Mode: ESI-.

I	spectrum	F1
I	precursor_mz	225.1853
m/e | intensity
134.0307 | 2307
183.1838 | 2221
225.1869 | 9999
Ion formula C14H25O2-; adduct and structure open. This scan alone may not settle the call. Retention 291 s. Collision energy 20.

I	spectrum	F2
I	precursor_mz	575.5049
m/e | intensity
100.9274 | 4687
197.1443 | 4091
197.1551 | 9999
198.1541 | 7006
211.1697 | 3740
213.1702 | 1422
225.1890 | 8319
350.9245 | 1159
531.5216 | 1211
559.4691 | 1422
Tentative composition C37H67O4-. Much of the strong signal is not assigned to this ion. Retention 291 s. Collision energy 20.

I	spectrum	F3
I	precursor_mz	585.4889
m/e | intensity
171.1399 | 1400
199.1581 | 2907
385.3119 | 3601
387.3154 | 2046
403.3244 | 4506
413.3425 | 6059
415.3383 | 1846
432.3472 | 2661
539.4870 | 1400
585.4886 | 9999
Tentative composition C38H65O4-. This scan alone may not settle the call. Retention 291 s. Collision energy 20.

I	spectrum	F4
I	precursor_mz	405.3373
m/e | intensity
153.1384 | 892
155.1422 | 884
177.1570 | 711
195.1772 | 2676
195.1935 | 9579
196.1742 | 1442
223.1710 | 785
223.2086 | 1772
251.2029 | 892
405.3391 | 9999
Tentative composition C26H45O3-. Retention 292 s. Collision energy 20.

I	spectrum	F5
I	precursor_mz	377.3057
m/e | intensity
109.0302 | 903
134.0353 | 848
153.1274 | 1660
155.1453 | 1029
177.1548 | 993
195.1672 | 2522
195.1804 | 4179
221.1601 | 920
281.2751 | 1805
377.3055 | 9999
Tentative composition C24H41O3-. This scan alone may not settle the call. Retention 293 s. Collision energy 20.

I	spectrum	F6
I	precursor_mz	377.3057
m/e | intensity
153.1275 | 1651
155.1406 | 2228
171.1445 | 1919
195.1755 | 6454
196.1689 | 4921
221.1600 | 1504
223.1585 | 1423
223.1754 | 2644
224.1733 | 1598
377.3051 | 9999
Tentative composition C24H41O3-. Retention 293 s. Collision energy 20.

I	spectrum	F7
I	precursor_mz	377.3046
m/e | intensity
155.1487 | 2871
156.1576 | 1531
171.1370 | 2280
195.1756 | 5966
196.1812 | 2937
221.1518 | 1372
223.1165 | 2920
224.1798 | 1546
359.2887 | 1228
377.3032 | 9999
Tentative composition C24H41O3-. This scan alone may not settle the call. Retention 294 s. Collision energy 20.

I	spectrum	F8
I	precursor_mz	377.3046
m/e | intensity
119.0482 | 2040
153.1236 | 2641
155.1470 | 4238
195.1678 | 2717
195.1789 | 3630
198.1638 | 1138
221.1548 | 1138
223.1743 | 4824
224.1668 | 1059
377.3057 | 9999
Tentative composition C24H41O3-. This scan alone may not settle the call. Much of the strong signal is not assigned to this ion. Retention 294 s. Collision energy 20.

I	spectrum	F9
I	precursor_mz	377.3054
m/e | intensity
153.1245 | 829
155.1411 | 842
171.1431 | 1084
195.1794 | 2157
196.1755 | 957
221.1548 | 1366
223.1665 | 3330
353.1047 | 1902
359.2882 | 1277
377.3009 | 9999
Formula: undetermined. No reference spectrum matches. Retention 294 s. Collision energy 20.

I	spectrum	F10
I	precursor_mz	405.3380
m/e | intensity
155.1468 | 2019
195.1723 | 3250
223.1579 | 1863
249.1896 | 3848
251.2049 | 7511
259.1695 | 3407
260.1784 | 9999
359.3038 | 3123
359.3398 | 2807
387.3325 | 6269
Formula: undetermined. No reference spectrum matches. Retention 295 s. Collision energy 20.

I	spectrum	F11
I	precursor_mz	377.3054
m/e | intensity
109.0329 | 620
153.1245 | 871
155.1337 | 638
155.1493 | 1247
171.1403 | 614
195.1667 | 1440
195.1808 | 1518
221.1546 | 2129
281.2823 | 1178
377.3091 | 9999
Formula: undetermined. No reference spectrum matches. Retention 295 s. Collision energy 20.

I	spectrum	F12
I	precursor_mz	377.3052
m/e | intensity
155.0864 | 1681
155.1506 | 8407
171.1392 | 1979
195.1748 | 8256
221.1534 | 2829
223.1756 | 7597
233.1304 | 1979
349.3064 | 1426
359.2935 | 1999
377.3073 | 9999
Tentative composition C24H41O3-. This scan alone may not settle the call. Retention 295 s. Collision energy 20.

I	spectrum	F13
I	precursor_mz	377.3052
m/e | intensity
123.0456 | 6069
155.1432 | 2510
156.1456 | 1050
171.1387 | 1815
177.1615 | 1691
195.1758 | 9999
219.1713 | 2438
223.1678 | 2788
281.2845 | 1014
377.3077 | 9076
Tentative composition C24H41O3-. Retention 296 s. Collision energy 20.
Peak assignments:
- 123.0456 C7H7O2-
- 155.1432 C10H19O-
- 171.1387 C10H19O2-
- 195.1758 C13H23O- loss of C11H18O2
- 281.2845 C19H37O- loss of C5H4O2
- 377.3077 C24H41O3- (precursor)

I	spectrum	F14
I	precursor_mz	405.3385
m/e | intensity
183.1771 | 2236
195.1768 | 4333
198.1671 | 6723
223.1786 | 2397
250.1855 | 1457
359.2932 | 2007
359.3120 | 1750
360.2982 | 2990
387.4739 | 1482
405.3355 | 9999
Formula: undetermined. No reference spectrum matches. Retention 296 s. Collision energy 20.

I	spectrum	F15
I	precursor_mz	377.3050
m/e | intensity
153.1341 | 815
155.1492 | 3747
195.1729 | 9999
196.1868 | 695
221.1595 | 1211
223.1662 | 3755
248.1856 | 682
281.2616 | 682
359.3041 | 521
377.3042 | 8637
Tentative composition C24H41O3-. This scan alone may not settle the call. Much of the strong signal is not assigned to this ion. Retention 296 s. Collision energy 20.

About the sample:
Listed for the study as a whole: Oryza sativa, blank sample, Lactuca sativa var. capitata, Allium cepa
Mass spectrometer: Waters Xevo G2 Q-Tof
Run details: organism: Houttuynia cordata; tissue: shoot system
Title: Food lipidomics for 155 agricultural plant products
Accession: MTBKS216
